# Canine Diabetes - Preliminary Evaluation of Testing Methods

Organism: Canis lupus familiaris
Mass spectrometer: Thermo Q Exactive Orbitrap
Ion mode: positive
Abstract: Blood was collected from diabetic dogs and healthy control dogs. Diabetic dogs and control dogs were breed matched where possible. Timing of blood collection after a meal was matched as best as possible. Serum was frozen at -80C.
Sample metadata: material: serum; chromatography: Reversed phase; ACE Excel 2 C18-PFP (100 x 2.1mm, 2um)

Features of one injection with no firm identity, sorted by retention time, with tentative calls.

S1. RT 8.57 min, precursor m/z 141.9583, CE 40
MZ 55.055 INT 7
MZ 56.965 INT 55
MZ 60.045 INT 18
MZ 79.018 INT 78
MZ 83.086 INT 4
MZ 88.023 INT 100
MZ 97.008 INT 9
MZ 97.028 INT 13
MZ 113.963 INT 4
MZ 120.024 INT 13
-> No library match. Formula: undetermined.

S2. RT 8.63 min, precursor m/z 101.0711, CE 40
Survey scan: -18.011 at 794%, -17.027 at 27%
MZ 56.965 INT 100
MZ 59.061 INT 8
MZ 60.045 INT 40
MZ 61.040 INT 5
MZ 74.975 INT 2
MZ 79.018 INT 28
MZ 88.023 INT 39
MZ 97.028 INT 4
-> Ion formula probably C4H9N2O+. Another ion of the same compound would help confirm this. Some main peaks are unassigned, so the spectrum may be mixed.

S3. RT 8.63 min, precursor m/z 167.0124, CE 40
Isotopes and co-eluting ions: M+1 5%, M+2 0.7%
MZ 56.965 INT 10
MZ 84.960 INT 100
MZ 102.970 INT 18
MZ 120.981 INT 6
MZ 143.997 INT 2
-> Likely inorganic or metal-containing ion.

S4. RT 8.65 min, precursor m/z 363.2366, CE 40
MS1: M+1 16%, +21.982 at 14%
MZ 57.034 INT 31 (C3H5O+)
MZ 79.054 INT 35 (C6H7+)
MZ 79.080 INT 23
MZ 123.080 INT 37 (C8H11O+)
MZ 171.178 INT 25
MZ 182.054 INT 26
MZ 260.942 INT 26
MZ 291.195 INT 100 (C18H27O3+ (loss of H8O4))
-> C18H35O7+; most likely C18H34O7 as [M+H]+. No structure assigned. A better scan would help confirm this.

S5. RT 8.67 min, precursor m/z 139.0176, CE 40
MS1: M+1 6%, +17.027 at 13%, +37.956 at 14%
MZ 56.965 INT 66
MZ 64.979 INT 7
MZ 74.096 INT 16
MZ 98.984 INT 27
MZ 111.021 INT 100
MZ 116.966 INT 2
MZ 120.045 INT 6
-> Likely inorganic or metal-containing ion. A better scan would help confirm this.

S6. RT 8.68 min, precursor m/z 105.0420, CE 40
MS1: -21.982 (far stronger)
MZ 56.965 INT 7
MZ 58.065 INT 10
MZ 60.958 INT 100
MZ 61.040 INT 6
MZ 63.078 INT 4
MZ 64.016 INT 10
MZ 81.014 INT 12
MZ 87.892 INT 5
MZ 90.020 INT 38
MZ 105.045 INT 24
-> Ion formula probably C4H6N2Na+. Another ion of the same compound would help confirm this. Some main peaks are unassigned, so the spectrum may be mixed.

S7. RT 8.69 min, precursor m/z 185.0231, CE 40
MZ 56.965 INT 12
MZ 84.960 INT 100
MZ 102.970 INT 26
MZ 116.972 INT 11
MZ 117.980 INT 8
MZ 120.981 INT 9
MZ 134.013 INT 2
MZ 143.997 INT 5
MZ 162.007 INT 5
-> Probably not a sample metabolite as such: calcium adduct ion, CaC5H9N2O3+. The spectrum may be mixed.

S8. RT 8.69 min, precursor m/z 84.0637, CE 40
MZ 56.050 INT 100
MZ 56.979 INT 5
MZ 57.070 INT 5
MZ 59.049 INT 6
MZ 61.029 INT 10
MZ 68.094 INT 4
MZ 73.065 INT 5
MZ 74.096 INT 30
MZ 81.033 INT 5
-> C4H7N2+; most likely C4H6N2 as [M+H]+. No structure assigned. What was isolated is the M+1 isotope of that ion. The spectrum may be mixed.

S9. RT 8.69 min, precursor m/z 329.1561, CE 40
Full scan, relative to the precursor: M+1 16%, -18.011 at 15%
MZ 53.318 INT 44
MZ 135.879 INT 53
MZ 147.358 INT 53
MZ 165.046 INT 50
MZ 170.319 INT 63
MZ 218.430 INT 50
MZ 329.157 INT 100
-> Ion formula probably C14H26NaO7+. A better scan would help confirm this. Some main peaks are unassigned, so the spectrum may be mixed.

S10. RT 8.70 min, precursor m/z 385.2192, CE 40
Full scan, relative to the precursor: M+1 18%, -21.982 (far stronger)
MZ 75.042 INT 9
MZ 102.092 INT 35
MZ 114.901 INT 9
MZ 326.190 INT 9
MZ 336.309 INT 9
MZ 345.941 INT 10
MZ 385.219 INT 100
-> Composition C18H34NaO7+; not identified further. Another ion of the same compound would help confirm this.

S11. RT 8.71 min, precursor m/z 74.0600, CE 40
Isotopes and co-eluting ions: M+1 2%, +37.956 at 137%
MZ 56.050 INT 38 (C3H6N+ (loss of H2O))
MZ 57.034 INT 3 (C3H5O+ (loss of NH3))
MZ 74.060 INT 100 (C3H8NO+ precursor)
-> C3H8NO+; most likely C3H7NO as [M+H]+. No structure assigned.
Candidates for C3H7NO [M+H]+, with the chance of each: 0.24 Aminoacetone, CC(=O)CN; 0.06 Acetone oxime, CC(C)=NO; 0.03 N-Methylacetamide, CNC(C)=O; 0.03 3-Aminopropanal, NCCC=O; 0.64 something else

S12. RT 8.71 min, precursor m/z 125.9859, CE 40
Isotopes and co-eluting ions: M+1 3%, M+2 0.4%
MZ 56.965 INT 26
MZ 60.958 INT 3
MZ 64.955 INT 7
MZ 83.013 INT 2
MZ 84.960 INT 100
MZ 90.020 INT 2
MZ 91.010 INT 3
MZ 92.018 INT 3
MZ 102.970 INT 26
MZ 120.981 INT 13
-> Probably not a sample metabolite as such: calcium adduct ion, CaC3H4NO2+.

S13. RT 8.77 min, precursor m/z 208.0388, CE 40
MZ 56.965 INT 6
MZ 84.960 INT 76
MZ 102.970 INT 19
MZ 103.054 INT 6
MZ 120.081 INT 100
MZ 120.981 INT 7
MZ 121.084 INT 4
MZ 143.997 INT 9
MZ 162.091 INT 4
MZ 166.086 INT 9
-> Likely inorganic or metal-containing ion. A better scan would help confirm this. The spectrum may be mixed.

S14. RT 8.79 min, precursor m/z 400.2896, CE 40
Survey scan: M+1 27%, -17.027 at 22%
MZ 59.049 INT 100 (C3H7O+)
MZ 73.031 INT 17
MZ 89.060 INT 44 (C4H9O2+)
MZ 103.075 INT 27 (C5H11O2+)
-> Ion formula probably C18H42NO8+. A better scan would help confirm this.
Candidates for C18H38O8 [M+NH4]+, with the chance of each: 0.15 1,4-bis[2-[2-(2-methoxyethoxy)ethoxy]ethoxy]butane, COCCOCCOCCOCCCCOCCOCCOCCOC; 0.04 COCCOCCOCCOCCOCCOCCOCCOC(C)C; 0.81 something else

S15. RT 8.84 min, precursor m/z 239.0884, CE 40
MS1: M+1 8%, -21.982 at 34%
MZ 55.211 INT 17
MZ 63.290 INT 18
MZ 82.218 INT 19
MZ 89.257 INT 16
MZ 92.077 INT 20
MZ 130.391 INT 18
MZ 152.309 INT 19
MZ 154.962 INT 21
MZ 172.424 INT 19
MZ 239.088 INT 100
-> Ion formula probably C10H16NaO5+. Another ion of the same compound would help confirm this. Some main peaks are unassigned, so the spectrum may be mixed.

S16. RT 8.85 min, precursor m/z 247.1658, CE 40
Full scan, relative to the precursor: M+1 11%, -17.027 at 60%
MZ 50.462 INT 7
MZ 69.364 INT 9
MZ 89.085 INT 8
MZ 124.087 INT 100 (C6H10N3+)
-> Ion formula probably C12H19N6+. Another ion of the same compound would help confirm this.

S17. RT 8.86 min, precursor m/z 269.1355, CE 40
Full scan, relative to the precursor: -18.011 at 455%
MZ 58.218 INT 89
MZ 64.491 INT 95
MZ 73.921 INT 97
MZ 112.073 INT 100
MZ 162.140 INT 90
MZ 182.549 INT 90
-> Ion formula probably C12H22NaO5+. Another ion of the same compound would help confirm this. Some main peaks are unassigned, so the spectrum may be mixed.

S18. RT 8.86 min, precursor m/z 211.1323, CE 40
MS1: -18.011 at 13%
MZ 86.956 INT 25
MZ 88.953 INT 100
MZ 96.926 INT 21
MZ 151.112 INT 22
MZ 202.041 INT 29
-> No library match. Formula: undetermined. Precursor loses C2H4O2 to 151.112.

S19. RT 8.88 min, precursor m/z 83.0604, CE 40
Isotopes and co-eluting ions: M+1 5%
MZ 56.050 INT 45 (C3H6N+ (loss of HCN))
MZ 69.773 INT 13
MZ 83.061 INT 100 (C4H7N2+ precursor)
-> Composition C4H7N2+; not identified further. A better scan would help confirm this.
Candidates for C4H6N2 [M+H]+, with the chance of each: 0.19 Fomepizole, Cc1cn[nH]c1; 0.05 1-Methylimidazole, Cn1ccnc1; 0.76 something else

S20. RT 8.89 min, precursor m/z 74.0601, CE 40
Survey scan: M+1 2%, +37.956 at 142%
MZ 56.050 INT 39 (C3H6N+ (loss of H2O))
MZ 57.034 INT 3 (C3H5O+ (loss of NH3))
MZ 57.070 INT 1
MZ 74.060 INT 100 (C3H8NO+ precursor)
-> [M+H]+ of C3H7NO; best candidate, uncertain: Aminoacetone, CC(=O)CN.
Candidates for C3H7NO [M+H]+, with the chance of each: 0.52 Aminoacetone, CC(=O)CN; 0.48 something else

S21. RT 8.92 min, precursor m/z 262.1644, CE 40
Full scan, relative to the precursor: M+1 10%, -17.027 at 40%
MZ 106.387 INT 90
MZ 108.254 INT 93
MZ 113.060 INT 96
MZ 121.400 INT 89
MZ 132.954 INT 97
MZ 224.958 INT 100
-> Ion formula probably C12H24NO5+. A better scan would help confirm this. Some main peaks are unassigned, so the spectrum may be mixed.

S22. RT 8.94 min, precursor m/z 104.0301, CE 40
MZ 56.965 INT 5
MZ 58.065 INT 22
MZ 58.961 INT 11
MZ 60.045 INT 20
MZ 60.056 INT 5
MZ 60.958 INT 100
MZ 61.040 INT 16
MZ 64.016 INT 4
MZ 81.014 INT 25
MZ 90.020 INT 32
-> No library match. Formula: undetermined.

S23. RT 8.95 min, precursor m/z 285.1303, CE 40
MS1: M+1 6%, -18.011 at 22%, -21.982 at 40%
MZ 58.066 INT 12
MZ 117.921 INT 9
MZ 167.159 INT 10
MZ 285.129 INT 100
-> Ion formula probably C12H22NaO6+. Another ion of the same compound would help confirm this.

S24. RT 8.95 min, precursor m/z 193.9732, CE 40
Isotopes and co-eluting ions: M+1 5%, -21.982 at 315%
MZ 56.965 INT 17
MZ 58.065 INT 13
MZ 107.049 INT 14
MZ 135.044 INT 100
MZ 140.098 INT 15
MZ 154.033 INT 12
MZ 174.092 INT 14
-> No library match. Formula: undetermined.

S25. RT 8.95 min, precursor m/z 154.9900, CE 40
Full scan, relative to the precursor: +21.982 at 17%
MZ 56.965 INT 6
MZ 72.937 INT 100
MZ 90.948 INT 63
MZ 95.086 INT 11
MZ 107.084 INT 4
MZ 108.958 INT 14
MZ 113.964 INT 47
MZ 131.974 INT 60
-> Likely inorganic or metal-containing ion.

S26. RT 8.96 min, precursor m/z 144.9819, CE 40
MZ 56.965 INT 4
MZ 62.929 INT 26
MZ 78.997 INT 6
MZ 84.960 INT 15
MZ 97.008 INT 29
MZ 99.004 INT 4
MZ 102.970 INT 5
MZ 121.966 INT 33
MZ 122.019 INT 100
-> Likely inorganic or metal-containing ion. The spectrum may be mixed.

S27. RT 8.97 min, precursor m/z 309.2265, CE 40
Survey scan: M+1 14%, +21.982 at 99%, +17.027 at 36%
MZ 59.049 INT 100 (C3H7O+)
MZ 73.888 INT 4
MZ 92.083 INT 6
MZ 117.092 INT 9 (C6H13O2+)
MZ 279.855 INT 4
MZ 287.985 INT 5
-> Likely PPG (5), CC(O)COC(C)COC(C)COC(C)COC(C)CO (C15H32O6, [M+H]+). Likely class: Organooxygen compounds.
Candidates for C15H32O6 [M+H]+, with the chance of each: 0.72 PPG (5), CC(O)COC(C)COC(C)COC(C)COC(C)CO; 0.13 CC(O)COC(C)COCC(C)OCC(C)OCC(C)O; 0.03 CC(O)COCC(C)OC(C)COCC(C)OC(C)CO; 0.12 something else

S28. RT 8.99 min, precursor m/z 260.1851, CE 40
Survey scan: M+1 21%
MZ 58.066 INT 9 (C3H8N+)
MZ 82.119 INT 5
MZ 85.028 INT 100 (C4H5O2+)
MZ 172.952 INT 13
MZ 260.185 INT 10 (C13H26NO4+ precursor)
-> Ion formula probably C13H26NO4+.

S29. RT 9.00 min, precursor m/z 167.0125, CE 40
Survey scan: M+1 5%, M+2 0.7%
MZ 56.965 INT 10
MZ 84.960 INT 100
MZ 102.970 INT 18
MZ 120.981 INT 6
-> Likely inorganic or metal-containing ion.

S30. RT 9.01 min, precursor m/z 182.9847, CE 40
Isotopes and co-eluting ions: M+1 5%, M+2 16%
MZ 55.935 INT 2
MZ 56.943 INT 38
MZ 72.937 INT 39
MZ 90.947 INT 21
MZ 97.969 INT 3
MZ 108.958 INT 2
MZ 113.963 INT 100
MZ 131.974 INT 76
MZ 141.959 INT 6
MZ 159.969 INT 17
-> Likely inorganic or metal-containing ion.

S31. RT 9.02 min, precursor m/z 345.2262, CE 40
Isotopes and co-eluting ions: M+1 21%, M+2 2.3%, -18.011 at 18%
MZ 57.034 INT 100 (C3H5O+)
MZ 69.070 INT 41 (C5H9+)
MZ 79.054 INT 31 (C6H7+)
MZ 81.070 INT 87 (C6H9+)
MZ 95.049 INT 41 (C6H7O+)
MZ 97.065 INT 74 (C6H9O+)
MZ 99.080 INT 60 (C6H11O+)
MZ 109.065 INT 33 (C7H9O+)
MZ 127.075 INT 38 (C7H11O2+)
MZ 291.194 INT 87 (C18H27O3+ (loss of 3 H2O))
-> C18H33O6+; most likely C18H32O6 as [M+H]+. No structure assigned.
Candidates for C18H32O6 [M+H]+, with the chance of each: 0.06 delta14-9-PhytoF, CCC(O)C=CC(O)C1CC(O)C(CCCCCCCC(=O)O)O1; 0.06 delta14-10-PhytoF, CCC(O)C=CC1OC(C(O)CCCCCCCC(=O)O)CC1O; 0.04 delta10-13-PhytoF, CCC1OC(C(O)C=CC(O)CCCCCCCC(=O)O)CC1O; 0.84 something else

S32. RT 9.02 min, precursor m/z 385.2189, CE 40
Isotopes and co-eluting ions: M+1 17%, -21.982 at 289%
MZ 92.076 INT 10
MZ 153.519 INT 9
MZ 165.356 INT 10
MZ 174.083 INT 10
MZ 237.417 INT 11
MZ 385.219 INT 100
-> Composition C18H34NaO7+; not identified further. Another ion of the same compound would help confirm this.

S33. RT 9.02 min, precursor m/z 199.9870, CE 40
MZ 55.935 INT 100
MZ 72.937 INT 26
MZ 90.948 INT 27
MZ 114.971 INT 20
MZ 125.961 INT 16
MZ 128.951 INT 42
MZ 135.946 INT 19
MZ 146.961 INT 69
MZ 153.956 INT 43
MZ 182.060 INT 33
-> Likely inorganic or metal-containing ion.

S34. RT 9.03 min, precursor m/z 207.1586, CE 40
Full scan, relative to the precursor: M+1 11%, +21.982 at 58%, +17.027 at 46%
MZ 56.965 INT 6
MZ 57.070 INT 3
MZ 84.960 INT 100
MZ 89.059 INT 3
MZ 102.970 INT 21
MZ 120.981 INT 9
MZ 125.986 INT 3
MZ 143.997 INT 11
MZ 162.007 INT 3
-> Ion formula probably C10H23O4+. The call may need more than this one scan. Some main peaks are unassigned, so the spectrum may be mixed.
